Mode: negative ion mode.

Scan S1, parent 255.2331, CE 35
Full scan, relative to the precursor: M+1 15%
59.0135; 0.86 (C2H3O2-)
116.9720; 0.03
131.0821; 0.21
173.1039; 0.09
255.2327; 1.00 (C16H31O2- (precursor))
Ion C16H31O2-, likely [M-H]- of C16H32O2; structure open. This scan alone may not settle the call. tR 8.6 min.
Structure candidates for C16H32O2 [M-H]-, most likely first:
- 14% Tetradecyl acetate, CCCCCCCCCCCCCCOC(C)=O
- 4% tetradecan-2-yl acetate, CCCCCCCCCCCCC(C)OC(C)=O
- 3% tetradecan-6-yl acetate, CCCCCCCCC(CCCCC)OC(C)=O
- 3% tetradecan-7-yl acetate, CCCCCCCC(CCCCCC)OC(C)=O
- 76% other

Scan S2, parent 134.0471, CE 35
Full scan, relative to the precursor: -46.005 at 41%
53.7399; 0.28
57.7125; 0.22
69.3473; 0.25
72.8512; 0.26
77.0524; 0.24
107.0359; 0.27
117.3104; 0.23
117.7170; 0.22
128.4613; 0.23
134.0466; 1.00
Composition C5H4N5-; not identified further. This scan alone may not settle the call. Much of the strong signal is not assigned to this ion. tR 8.7 min.

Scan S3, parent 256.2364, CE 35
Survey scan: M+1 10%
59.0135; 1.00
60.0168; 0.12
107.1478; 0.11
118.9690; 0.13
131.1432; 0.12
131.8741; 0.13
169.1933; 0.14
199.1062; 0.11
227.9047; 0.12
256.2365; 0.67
Ion C16H31O2-, likely [M-H]- of C16H32O2; structure open. The selected precursor is its M+1 isotope peak. tR 8.7 min.

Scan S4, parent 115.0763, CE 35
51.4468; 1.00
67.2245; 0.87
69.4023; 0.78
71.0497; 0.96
Composition C6H11O2-; not identified further. This scan alone may not settle the call. Much of the strong signal is not assigned to this ion. The spectrum may be mixed. tR 8.7 min.

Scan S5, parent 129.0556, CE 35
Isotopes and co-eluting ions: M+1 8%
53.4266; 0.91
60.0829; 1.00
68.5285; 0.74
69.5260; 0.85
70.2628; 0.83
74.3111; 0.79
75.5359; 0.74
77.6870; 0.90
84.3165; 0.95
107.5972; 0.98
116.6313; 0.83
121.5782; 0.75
Composition C6H9O3-; not identified further. This scan alone may not settle the call. Much of the strong signal is not assigned to this ion. tR 8.7 min.

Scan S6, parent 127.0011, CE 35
56.7444; 0.06
59.0135; 1.00 (C2H3O2-)
59.5832; 0.07
66.2310; 0.05
110.4198; 0.05
110.7085; 0.05
121.8263; 0.05
Ion formula probably C3H4NaO4-. This ion alone may not settle the call. tR 8.7 min.

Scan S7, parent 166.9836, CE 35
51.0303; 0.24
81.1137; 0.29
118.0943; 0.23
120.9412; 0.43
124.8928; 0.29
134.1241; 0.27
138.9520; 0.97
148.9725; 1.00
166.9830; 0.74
Mass differences fit H2O to 148.9725, C2H4 to 138.9520, C2H6O to 120.9412. tR 8.7 min.

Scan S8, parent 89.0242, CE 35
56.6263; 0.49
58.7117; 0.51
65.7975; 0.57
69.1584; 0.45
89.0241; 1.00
Composition C3H5O3-; not identified further. This scan alone may not settle the call. Much of the strong signal is not assigned to this ion. tR 8.7 min.

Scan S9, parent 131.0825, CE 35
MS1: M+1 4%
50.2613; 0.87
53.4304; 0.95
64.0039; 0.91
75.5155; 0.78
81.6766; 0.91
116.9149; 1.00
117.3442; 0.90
Composition C5H11N2O2-; not identified further. May be an in-source fragment. Much of the strong signal is not assigned to this ion. tR 8.7 min.

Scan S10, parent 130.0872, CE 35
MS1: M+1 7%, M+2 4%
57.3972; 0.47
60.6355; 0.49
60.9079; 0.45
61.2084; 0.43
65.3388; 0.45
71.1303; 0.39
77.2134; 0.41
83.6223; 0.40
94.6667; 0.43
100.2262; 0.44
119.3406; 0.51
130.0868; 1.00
Composition C6H12NO2-; not identified further. This scan alone may not settle the call. Much of the strong signal is not assigned to this ion. tR 8.7 min.

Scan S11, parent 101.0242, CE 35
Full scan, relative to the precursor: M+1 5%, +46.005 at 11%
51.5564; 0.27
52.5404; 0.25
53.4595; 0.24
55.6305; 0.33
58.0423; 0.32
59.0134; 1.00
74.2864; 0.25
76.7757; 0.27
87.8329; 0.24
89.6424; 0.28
Composition C4H5O3-; not identified further. This scan alone may not settle the call. Much of the strong signal is not assigned to this ion. tR 8.7 min.

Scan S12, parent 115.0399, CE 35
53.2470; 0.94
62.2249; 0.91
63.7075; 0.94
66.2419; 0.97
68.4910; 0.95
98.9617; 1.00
Ion formula probably C5H7O3-. This scan alone may not settle the call. Much of the strong signal is not assigned to this ion. The spectrum may be mixed. tR 8.7 min.

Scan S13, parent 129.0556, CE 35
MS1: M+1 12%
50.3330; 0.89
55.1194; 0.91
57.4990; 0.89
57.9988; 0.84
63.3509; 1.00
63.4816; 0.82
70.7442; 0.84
Composition C6H9O3-; not identified further. This scan alone may not settle the call. Much of the strong signal is not assigned to this ion. tR 8.8 min.

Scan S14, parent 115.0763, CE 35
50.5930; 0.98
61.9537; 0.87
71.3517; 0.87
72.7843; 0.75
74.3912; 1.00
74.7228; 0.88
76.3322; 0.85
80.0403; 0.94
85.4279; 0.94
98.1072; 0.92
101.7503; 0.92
Ion formula probably C6H11O2-. This scan alone may not settle the call. Much of the strong signal is not assigned to this ion. The spectrum may be mixed. tR 8.8 min.

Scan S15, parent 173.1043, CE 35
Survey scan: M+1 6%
131.0822; 1.00 (C5H11N2O2-)
154.9468; 0.04
Ion C6H13N4O2-, likely [M-H]- of C6H14N4O2; structure open. This scan alone may not settle the call. tR 8.8 min.
Structure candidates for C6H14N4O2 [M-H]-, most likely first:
- 29% Arginine, NC(N)=NCCCC(N)C(=O)O
- 71% other

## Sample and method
Species: Vibrio cholerae
Acquired on: Thermo Fusion Orbitrap
Material: bacterial cells
Strain: N16961 background
Method: hilic neg
Sample: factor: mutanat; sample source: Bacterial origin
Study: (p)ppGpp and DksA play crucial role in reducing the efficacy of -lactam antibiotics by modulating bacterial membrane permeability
